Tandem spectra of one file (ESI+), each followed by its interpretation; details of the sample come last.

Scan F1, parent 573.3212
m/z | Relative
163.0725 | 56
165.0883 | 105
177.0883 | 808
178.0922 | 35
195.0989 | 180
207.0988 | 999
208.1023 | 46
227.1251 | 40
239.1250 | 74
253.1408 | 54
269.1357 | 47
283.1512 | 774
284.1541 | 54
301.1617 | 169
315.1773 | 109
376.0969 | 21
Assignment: Best ion formula, uncertain: C36H45O6+. This ion alone may not settle the call. Some main peaks are unassigned, so the spectrum may be mixed. Eluted at 4.2 min.

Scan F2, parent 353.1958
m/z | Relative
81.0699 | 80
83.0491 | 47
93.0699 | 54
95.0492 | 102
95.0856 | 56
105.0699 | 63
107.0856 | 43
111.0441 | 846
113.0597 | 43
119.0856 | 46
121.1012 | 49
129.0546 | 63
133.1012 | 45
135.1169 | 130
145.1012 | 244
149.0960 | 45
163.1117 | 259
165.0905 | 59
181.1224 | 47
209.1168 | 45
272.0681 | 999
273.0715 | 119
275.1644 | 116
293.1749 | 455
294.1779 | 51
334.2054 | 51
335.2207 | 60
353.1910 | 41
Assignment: Best ion formula, uncertain: C19H29O6+. This scan alone may not settle the call. Eluted at 4.2 min.
Fragment ions: 81.0699 = C6H9+; 83.0491 = C5H7O+; 93.0699 = C7H9+; 95.0492 = C6H7O+; 95.0856 = C7H11+; 105.0699 = C8H9+; 107.0856 = C8H11+; 111.0441 = C6H7O2+; 113.0597 = C6H9O2+; 119.0856 = C9H11+; 129.0546 = C6H9O3+; 133.1012 = C10H13+; 135.1169 = C10H15+; 145.1012 = C11H13+; 149.0960 = C10H13O+; 163.1117 = C11H15O+ (loss of C8H14O5); 165.0905 = C10H13O2+ (loss of C9H16O4); 181.1224 = C11H17O2+ (loss of C8H12O4); 209.1168 = C12H17O3+ (loss of C7H12O3); 275.1644 = C17H23O3+ (loss of C2H6O3); 293.1749 = C17H25O4+ (loss of C2H4O2)

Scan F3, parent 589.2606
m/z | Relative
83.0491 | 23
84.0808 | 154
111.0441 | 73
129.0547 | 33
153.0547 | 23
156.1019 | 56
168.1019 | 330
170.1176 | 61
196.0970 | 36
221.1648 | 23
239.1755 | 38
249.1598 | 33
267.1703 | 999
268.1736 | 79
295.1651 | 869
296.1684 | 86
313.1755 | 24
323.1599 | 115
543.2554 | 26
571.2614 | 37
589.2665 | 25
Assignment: Fragments with one fitting formula: 170.1176 C9H16NO2+, 156.1019 C8H14NO2+, 111.0441 C6H7O2+, 84.0808 C5H10N+. Commonly read as 84.0808 (lysine or pipecolate immonium), though other structures fit. Eluted at 4.2 min.

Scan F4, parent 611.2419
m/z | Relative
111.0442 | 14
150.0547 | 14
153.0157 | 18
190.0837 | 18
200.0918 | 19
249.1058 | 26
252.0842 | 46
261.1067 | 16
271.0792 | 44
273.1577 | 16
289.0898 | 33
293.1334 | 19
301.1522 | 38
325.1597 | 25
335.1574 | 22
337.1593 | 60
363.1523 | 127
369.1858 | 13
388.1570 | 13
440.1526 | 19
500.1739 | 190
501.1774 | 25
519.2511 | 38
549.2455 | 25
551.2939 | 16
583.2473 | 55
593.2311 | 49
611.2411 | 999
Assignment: Losses from the precursor: H2O to 593.2311, CO to 583.2473. Fragments with one fitting formula: 111.0442 C6H7O2+. Eluted at 4.2 min.

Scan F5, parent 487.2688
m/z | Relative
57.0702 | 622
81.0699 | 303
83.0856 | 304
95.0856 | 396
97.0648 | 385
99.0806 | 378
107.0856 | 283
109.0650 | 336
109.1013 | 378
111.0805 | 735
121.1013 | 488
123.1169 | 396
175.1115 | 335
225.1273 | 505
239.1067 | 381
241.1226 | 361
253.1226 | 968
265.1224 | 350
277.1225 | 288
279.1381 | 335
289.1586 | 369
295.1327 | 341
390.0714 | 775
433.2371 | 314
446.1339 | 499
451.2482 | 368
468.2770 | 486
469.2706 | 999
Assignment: Best ion formula, uncertain: C28H39O7+. This scan alone may not settle the call. Eluted at 4.2 min.
Fragment ions: 57.0702 = C4H9+; 81.0699 = C6H9+; 83.0856 = C6H11+; 95.0856 = C7H11+; 97.0648 = C6H9O+; 99.0806 = C6H11O+; 107.0856 = C8H11+; 109.0650 = C7H9O+; 109.1013 = C8H13+; 111.0805 = C7H11O+; 123.1169 = C9H15+; 175.1115 = C12H15O+; 225.1273 = C16H17O+; 239.1067 = C16H15O2+; 241.1226 = C16H17O2+; 253.1226 = C17H17O2+; 265.1224 = C18H17O2+; 279.1381 = C19H19O2+; 295.1327 = C19H19O3+ (loss of C9H20O4); 433.2371 = C28H33O4+ (loss of 3 H2O); 451.2482 = C28H35O5+ (loss of 2 H2O)

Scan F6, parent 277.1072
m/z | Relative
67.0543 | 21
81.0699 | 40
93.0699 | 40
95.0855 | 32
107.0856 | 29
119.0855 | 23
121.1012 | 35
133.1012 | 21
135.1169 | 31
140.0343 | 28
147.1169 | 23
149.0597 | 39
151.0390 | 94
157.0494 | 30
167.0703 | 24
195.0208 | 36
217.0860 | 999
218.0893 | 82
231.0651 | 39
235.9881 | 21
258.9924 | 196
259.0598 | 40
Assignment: C15H17O5+; most likely C15H16O5 as [M+H]+. No structure assigned. Eluted at 4.3 min.
Fragment ions: 151.0390 = C8H7O3+ (loss of C7H10O2); 217.0860 = C13H13O3+ (loss of C2H4O2)

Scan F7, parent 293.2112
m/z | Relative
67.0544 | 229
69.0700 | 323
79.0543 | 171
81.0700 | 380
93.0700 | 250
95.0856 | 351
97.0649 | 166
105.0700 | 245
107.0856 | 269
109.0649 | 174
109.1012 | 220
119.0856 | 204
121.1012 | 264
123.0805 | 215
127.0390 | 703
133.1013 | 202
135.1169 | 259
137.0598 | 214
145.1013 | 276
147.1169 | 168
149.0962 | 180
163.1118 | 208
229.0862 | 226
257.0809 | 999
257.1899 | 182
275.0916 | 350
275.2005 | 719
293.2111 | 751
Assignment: Composition C18H29O3+; not identified further. Eluted at 4.3 min.
Fragment ions: 67.0544 = C5H7+; 69.0700 = C5H9+; 79.0543 = C6H7+; 81.0700 = C6H9+; 93.0700 = C7H9+; 95.0856 = C7H11+ (loss of C11H18O3); 97.0649 = C6H9O+ (loss of C12H20O2); 105.0700 = C8H9+ (loss of C10H20O3); 107.0856 = C8H11+ (loss of C10H18O3); 109.0649 = C7H9O+ (loss of C11H20O2); 109.1012 = C8H13+ (loss of C10H16O3); 119.0856 = C9H11+ (loss of C9H18O3); 123.0805 = C8H11O+ (loss of C10H18O2); 127.0390 = C6H7O3+ (loss of C12H22); 133.1013 = C10H13+ (loss of C8H16O3); 135.1169 = C10H15+ (loss of C8H14O3); 137.0598 = C8H9O2+ (loss of C10H20O); 145.1013 = C11H13+ (loss of C7H16O3); 147.1169 = C11H15+ (loss of C7H14O3); 149.0962 = C10H13O+ (loss of C8H16O2); 163.1118 = C11H15O+ (loss of C7H14O2); 257.1899 = C18H25O+ (loss of 2 H2O); 275.2005 = C18H27O2+ (loss of H2O); 293.2111 = precursor

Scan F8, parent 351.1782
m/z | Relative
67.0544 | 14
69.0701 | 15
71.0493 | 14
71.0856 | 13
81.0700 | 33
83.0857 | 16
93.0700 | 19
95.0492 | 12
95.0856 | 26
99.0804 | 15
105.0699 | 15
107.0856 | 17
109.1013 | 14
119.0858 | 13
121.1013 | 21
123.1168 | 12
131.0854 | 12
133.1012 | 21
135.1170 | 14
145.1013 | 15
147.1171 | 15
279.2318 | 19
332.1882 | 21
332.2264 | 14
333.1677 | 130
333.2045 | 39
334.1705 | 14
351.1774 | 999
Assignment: Best ion formula, uncertain: C17H28NaO6+. Eluted at 4.3 min.
Fragment ions: 67.0544 = C5H7+; 69.0701 = C5H9+; 71.0493 = C4H7O+; 71.0856 = C5H11+; 81.0700 = C6H9+; 83.0857 = C6H11+; 93.0700 = C7H9+; 95.0492 = C6H7O+; 95.0856 = C7H11+; 99.0804 = C6H11O+; 105.0699 = C8H9+; 107.0856 = C8H11+; 109.1013 = C8H13+; 119.0858 = C9H11+; 123.1168 = C9H15+; 131.0854 = C10H11+; 133.1012 = C10H13+; 135.1170 = C10H15+; 145.1013 = C11H13+; 147.1171 = C11H15+; 333.1677 = C17H26NaO5+ (loss of H2O); 351.1774 = precursor

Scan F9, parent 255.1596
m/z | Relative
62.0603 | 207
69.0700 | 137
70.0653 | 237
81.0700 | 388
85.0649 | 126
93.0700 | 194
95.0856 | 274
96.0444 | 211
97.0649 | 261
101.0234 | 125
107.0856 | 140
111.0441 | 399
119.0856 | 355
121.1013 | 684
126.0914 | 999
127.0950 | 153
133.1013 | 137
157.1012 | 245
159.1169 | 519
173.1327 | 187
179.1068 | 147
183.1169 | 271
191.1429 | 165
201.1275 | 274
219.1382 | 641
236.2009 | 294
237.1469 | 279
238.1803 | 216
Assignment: Losses from the precursor: 2 H2O to 219.1382, 3 H2O to 201.1275, CH2O2 + H2O to 191.1429. Fragments with one fitting formula: 133.1013 C10H13+, 119.0856 C9H11+, 111.0441 C6H7O2+, 107.0856 C8H11+, 101.0234 C4H5O3+, 97.0649 C6H9O+, 95.0856 C7H11+, 93.0700 C7H9+, 85.0649 C5H9O+, 81.0700 C6H9+, 70.0653 C4H8N+, 69.0700 C5H9+, 62.0603 C2H8NO+. Commonly read as 70.0653 (proline immonium), though other structures fit. Eluted at 4.3 min.

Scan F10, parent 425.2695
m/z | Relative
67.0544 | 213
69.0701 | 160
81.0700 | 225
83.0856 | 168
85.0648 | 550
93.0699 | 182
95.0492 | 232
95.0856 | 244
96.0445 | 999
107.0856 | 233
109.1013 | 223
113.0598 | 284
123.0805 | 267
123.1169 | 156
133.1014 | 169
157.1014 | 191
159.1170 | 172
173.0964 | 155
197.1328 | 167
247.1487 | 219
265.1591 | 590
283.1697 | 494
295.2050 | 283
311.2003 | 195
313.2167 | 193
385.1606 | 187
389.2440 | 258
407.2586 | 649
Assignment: Best ion formula, uncertain: C27H37O4+. Eluted at 4.3 min.
Fragment ions: 67.0544 = C5H7+; 69.0701 = C5H9+; 81.0700 = C6H9+; 83.0856 = C6H11+; 85.0648 = C5H9O+; 93.0699 = C7H9+; 95.0492 = C6H7O+; 95.0856 = C7H11+; 107.0856 = C8H11+; 109.1013 = C8H13+; 113.0598 = C6H9O2+; 123.0805 = C8H11O+; 123.1169 = C9H15+; 133.1014 = C10H13+; 157.1014 = C12H13+; 159.1170 = C12H15+; 173.0964 = C12H13O+; 197.1328 = C15H17+; 247.1487 = C19H19+ (loss of C8H18O4); 265.1591 = C19H21O+ (loss of C8H16O3); 283.1697 = C19H23O2+ (loss of C8H14O2); 295.2050 = C21H27O+ (loss of C6H10O3); 311.2003 = C21H27O2+ (loss of C6H10O2); 313.2167 = C21H29O2+ (loss of C6H8O2); 407.2586 = C27H35O3+ (loss of H2O)

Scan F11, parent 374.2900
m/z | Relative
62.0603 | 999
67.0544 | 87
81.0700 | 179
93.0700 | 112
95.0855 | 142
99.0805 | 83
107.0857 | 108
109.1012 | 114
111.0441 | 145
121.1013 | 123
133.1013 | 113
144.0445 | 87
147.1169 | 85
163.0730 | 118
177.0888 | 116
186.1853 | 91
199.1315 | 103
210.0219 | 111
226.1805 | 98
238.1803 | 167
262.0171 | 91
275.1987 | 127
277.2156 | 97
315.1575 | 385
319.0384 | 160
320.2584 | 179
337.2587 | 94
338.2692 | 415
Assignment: Best ion formula, uncertain: C20H40NO5+. Eluted at 4.3 min.
Fragment ions: 62.0603 = C2H8NO+; 67.0544 = C5H7+; 81.0700 = C6H9+; 93.0700 = C7H9+; 95.0855 = C7H11+; 99.0805 = C6H11O+; 107.0857 = C8H11+; 109.1012 = C8H13+; 111.0441 = C6H7O2+; 133.1013 = C10H13+; 147.1169 = C11H15+; 186.1853 = C11H24NO+ (loss of C9H16O4); 226.1805 = C13H24NO2+ (loss of C7H16O3); 277.2156 = C18H29O2+ (loss of C2H11NO3); 320.2584 = C20H34NO2+ (loss of 3 H2O); 338.2692 = C20H36NO3+ (loss of 2 H2O)

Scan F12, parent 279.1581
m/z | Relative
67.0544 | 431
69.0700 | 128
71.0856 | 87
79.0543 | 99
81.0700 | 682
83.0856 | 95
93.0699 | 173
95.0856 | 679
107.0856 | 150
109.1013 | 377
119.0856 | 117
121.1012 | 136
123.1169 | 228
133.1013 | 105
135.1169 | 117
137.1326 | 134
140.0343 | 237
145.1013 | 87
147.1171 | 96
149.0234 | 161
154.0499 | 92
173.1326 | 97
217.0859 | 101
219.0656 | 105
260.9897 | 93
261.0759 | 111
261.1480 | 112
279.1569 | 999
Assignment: Losses from the precursor: H2O to 261.1480. Ranked ion formulas (unconfirmed): C10H24N4O3P+ (93% of fragment height). If right, neutral C10H23N4O3P, [M+H]+. Assuming C10H24N4O3P+: main product ions: 109.1013 C8H13+, 107.0856 C8H11+, 95.0856 C7H11+, 93.0699 C7H9+, 83.0856 C6H11+, 81.0700 C6H9+, 79.0543 C6H7+, 71.0856 C5H11+, 69.0700 C5H9+, 67.0544 C5H7+. Eluted at 4.3 min.

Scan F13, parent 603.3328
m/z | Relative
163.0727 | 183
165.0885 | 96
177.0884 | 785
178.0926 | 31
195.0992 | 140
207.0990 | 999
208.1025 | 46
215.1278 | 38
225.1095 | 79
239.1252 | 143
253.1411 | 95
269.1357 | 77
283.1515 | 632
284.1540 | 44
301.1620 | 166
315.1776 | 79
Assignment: Unassigned. Eluted at 4.3 min.

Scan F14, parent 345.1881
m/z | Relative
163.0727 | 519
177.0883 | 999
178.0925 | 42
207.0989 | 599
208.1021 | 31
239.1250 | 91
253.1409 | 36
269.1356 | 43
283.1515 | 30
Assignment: Best ion formula, uncertain: C13H25N6O5+. This ion alone may not settle the call. Eluted at 4.3 min.
Fragment ions: 163.0727 = C6H7N6+ (loss of C7H18O5); 177.0883 = C7H9N6+ (loss of C6H16O5); 239.1250 = C9H15N6O2+ (loss of C4H10O3); 269.1356 = C10H17N6O3+ (loss of C3H8O2)

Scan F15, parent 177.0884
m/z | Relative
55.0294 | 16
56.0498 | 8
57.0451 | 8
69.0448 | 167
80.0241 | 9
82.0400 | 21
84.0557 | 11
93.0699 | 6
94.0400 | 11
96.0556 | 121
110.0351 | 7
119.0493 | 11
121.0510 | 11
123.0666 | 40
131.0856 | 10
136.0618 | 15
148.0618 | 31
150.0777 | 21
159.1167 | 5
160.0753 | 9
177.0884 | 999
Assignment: C7H9N6+; most likely C7H8N6 as [M+H]+. No structure assigned. Eluted at 4.3 min.
Fragment ions: 55.0294 = C2H3N2+ (loss of C5H6N4); 56.0498 = C3H6N+ (loss of C4H3N5); 57.0451 = C2H5N2+ (loss of C5H4N4); 69.0448 = C3H5N2+ (loss of C4H4N4); 80.0241 = C3H2N3+ (loss of C4H7N3); 82.0400 = C3H4N3+ (loss of C4H5N3); 84.0557 = C3H6N3+ (loss of C4H3N3); 94.0400 = C4H4N3+ (loss of C3H5N3); 96.0556 = C4H6N3+ (loss of C3H3N3); 121.0510 = C5H5N4+ (loss of C2H4N2); 123.0666 = C5H7N4+ (loss of C2H2N2); 136.0618 = C5H6N5+ (loss of C2H3N); 148.0618 = C6H6N5+ (loss of CH3N); 150.0777 = C6H8N5+ (loss of HCN); 177.0884 = precursor

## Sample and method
Sample origin: Alternaria
MS platform: Q Exactive
Sample: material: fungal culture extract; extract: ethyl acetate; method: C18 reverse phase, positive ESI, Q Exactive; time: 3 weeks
Title: Chemical and Genetic Fungal Diversity
Tags: LCMS, ALTERNARIA
MassIVE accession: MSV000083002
